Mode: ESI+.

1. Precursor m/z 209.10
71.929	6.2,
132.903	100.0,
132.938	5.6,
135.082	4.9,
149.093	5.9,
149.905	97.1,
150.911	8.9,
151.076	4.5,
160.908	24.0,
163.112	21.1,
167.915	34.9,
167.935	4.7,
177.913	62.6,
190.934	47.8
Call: Likely inorganic or metal-containing ion. Confidence 0.80. Retention time: 549 s.

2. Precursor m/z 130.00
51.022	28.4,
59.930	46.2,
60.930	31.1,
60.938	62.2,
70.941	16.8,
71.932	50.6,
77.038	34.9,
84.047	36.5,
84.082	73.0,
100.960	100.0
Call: Likely inorganic or metal-containing ion. This scan alone may not settle the call. Confidence 0.78. Retention time: 548 s.

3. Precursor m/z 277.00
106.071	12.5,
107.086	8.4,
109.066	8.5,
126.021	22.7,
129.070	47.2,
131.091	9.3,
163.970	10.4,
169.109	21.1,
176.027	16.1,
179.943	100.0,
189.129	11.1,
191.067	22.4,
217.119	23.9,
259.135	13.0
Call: Likely inorganic or metal-containing ion. This scan alone may not settle the call. Confidence 0.78. Retention time: 548 s.

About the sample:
Source: Mus musculus
Acquired on: ABI Sciex 5600 TripleTOF
Study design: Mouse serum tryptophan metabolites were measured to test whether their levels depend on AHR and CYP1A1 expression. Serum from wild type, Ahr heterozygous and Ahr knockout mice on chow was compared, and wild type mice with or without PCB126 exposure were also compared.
Genotype: wild type
Treatment: none (chow diet)
Material: serum
Run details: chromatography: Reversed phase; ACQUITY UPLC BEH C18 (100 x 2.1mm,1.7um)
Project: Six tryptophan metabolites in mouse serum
